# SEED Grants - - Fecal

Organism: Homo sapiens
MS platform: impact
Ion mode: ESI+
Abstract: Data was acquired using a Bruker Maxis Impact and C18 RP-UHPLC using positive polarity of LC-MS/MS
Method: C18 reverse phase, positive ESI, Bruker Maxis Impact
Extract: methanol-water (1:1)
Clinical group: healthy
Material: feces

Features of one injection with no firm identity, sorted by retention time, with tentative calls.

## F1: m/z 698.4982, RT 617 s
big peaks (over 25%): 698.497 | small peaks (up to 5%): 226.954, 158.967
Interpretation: Reads as inorganic or metal-containing ion. A better scan would help confirm this.

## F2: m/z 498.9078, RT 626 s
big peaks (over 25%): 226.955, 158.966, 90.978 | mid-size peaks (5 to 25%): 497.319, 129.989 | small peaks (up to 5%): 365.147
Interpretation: Likely salt cluster ion: C7H3O10F6Na6+.

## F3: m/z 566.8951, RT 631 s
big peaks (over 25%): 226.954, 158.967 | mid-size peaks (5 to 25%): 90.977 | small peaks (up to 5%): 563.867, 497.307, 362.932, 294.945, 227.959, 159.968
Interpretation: Reads as inorganic or metal-containing ion.

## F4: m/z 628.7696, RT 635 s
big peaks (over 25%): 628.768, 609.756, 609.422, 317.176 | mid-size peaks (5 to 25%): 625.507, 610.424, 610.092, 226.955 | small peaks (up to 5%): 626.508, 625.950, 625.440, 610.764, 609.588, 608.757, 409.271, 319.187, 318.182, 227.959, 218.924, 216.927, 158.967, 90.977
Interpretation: Reads as inorganic or metal-containing ion. A better scan would help confirm this.

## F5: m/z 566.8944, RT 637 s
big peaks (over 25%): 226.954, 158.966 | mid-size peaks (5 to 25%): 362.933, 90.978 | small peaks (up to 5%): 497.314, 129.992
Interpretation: Reads as inorganic or metal-containing ion.

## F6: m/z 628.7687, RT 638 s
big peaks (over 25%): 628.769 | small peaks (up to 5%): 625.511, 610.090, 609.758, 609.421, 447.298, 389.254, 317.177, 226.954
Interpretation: Reads as inorganic or metal-containing ion. A better scan would help confirm this.

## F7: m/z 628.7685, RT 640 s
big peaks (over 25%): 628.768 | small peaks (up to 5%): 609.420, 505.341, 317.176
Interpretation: Reads as inorganic or metal-containing ion. A better scan would help confirm this.

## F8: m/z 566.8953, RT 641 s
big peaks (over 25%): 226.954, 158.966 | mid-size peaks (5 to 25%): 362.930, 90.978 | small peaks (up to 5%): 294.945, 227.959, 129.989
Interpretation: Reads as inorganic or metal-containing ion.

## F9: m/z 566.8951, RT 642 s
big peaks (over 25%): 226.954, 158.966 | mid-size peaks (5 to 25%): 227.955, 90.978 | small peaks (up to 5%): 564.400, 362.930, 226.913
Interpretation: Reads as inorganic or metal-containing ion.

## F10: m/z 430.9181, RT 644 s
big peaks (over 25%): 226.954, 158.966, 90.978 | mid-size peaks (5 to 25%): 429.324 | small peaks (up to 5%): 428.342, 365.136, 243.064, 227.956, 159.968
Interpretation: Likely salt cluster ion: C6H6O12Na7+.

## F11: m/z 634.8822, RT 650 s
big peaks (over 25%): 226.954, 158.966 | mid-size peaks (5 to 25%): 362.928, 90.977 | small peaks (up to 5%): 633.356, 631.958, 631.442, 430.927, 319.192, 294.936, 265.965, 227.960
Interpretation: Reads as inorganic or metal-containing ion.

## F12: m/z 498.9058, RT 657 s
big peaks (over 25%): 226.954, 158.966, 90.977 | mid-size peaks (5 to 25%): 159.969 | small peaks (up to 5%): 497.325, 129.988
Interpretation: Likely salt cluster ion: C7H3O10F6Na6+.

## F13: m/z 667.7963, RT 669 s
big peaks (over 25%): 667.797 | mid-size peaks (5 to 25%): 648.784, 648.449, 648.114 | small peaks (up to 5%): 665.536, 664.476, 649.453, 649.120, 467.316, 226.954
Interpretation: Reads as inorganic or metal-containing ion. A better scan would help confirm this.

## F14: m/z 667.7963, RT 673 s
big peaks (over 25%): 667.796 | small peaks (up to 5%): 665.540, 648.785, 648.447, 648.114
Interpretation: Reads as inorganic or metal-containing ion. A better scan would help confirm this.

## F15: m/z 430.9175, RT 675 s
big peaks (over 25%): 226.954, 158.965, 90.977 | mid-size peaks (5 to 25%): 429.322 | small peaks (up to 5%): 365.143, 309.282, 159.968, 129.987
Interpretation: Likely salt cluster ion: C6H6O12Na7+.

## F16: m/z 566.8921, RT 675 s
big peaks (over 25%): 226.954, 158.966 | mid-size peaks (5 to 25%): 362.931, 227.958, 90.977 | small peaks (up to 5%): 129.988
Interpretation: Reads as inorganic or metal-containing ion.

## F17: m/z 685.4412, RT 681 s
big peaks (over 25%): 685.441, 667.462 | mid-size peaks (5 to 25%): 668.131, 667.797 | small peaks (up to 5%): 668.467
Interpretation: Best ion formula, uncertain: C42H63NaO4P+. Another ion of the same compound would help confirm this.

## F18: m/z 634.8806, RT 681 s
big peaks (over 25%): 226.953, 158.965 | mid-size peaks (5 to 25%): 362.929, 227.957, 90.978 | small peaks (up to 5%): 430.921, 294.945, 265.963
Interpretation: Reads as inorganic or metal-containing ion.

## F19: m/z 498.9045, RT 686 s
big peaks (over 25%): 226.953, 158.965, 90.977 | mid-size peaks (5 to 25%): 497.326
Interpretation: Likely salt cluster ion: C7H3O10F6Na6+.
